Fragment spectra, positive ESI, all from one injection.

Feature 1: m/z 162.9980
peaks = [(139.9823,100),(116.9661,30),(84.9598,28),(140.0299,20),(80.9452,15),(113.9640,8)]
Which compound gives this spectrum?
Reads as inorganic or metal-containing ion. Elutes at 41 s.

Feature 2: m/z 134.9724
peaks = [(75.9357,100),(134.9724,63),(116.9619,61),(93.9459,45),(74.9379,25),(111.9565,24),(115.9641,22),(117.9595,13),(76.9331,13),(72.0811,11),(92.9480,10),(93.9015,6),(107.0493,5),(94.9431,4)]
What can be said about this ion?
Reads as inorganic or metal-containing ion. Elutes at 15 s.

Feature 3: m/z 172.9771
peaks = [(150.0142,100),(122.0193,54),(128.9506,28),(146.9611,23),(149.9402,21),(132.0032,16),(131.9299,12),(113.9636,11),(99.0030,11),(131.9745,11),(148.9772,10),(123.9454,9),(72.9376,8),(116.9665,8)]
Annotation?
Reads as inorganic or metal-containing ion. Elutes at 17 s.

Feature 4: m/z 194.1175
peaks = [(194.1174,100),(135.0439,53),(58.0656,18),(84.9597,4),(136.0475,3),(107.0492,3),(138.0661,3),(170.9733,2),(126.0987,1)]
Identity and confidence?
[M]+ of C11H16NO2; best candidate, uncertain: (4-carboxyphenyl)methyl-trimethylazanium, C[N+](C)(C)Cc1ccc(C(=O)O)cc1. Elutes at 33 s.
Annotated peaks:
- 58.0656 C3H8N+
- 107.0492 C7H7O+ loss of C4H9NO
- 135.0439 C8H7O2+ loss of C3H9N
- 194.1174 C11H16NO2+ precursor
Ranked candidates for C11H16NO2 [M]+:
- (4-carboxyphenyl)methyl-trimethylazanium, C[N+](C)(C)Cc1ccc(C(=O)O)cc1 (57%)
- (3-carboxyphenyl)methyl-trimethylazanium, C[N+](C)(C)Cc1cccc(C(=O)O)c1 (6%)
- something else (37%)

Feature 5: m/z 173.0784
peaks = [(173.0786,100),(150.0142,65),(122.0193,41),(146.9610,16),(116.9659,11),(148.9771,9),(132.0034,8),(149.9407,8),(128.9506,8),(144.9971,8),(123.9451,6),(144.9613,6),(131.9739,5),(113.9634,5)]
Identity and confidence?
Reads as inorganic or metal-containing ion. A better scan would help confirm this. Elutes at 25 s.

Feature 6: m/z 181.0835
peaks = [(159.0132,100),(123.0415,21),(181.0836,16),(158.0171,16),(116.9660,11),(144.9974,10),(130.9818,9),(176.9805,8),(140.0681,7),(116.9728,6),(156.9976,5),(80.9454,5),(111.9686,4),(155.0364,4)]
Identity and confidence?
Ion formula C8H14NaO3+; adduct and structure open. Another ion of the same compound would help confirm this. Some main peaks are unassigned, so the spectrum may be mixed. Elutes at 17 s.

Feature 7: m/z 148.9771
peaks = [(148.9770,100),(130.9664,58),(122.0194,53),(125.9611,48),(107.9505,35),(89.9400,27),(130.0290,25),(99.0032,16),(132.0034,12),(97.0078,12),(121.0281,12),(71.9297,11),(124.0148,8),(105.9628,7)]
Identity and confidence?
Reads as inorganic or metal-containing ion. Elutes at 37 s.

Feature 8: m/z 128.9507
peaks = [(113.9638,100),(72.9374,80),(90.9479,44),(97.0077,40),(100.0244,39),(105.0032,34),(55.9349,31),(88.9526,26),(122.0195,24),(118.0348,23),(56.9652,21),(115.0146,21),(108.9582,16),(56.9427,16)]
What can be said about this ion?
Reads as inorganic or metal-containing ion. Elutes at 18 s.

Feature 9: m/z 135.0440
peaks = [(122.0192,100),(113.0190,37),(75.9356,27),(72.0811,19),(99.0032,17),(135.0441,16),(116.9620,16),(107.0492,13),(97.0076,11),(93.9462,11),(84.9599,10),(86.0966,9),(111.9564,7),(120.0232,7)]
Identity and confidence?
Ion formula probably C8H7O2+. Possibly formed in the source. Some main peaks are unassigned, so the spectrum may be mixed. Elutes at 17 s.

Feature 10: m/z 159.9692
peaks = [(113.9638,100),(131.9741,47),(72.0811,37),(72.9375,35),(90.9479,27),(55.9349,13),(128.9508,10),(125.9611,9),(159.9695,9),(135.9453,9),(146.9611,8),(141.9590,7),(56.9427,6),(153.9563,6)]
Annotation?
Reads as inorganic or metal-containing ion. Elutes at 7 s.

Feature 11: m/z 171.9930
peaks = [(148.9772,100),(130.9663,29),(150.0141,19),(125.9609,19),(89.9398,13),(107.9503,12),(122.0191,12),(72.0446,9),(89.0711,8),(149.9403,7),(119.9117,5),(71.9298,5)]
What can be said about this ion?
Reads as inorganic or metal-containing ion. Elutes at 11 s.

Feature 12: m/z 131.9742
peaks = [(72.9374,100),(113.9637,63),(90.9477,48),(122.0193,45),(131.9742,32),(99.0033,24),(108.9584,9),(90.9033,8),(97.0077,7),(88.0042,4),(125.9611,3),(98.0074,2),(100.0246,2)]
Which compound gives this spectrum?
Reads as inorganic or metal-containing ion. Elutes at 20 s.

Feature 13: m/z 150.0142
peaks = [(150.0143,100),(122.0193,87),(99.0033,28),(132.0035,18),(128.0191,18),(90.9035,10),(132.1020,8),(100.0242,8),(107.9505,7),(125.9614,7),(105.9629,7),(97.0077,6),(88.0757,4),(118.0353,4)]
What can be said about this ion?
Reads as inorganic or metal-containing ion. A better scan would help confirm this. Elutes at 16 s.

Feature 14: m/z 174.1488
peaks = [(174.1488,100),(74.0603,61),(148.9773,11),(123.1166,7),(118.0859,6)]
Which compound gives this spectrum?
[M+H]+ of C9H19NO2; best candidate, uncertain: CC1(C)CC(O)CC(C)(C)N1O. Likely class: Piperidines. Elutes at 32 s.
Annotated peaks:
- 74.0603 C3H8NO+
- 118.0859 C5H12NO2+ loss of C4H8
- 174.1488 C9H20NO2+ precursor
Ranked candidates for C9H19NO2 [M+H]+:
- CC1(C)CC(O)CC(C)(C)N1O (60%)
- (1-hydroxy-2,2,5,5-tetramethylpyrrolidin-3-yl)methanol, CC1(C)CC(CO)C(C)(C)N1O (8%)
- 3,3,7,7-tetramethyloxazepan-5-ol, CC1(C)CC(O)CC(C)(C)ON1 (3%)
- something else (29%)

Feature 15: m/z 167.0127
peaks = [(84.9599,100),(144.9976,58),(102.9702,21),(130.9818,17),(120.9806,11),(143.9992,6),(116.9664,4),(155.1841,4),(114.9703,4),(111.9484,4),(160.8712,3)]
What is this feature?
Reads as inorganic or metal-containing ion. A better scan would help confirm this. Elutes at 18 s.

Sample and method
Acquired on: Q Exactive
Run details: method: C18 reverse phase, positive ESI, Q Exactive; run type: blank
Title: SD Zoo - Rhino fecal samples 2019
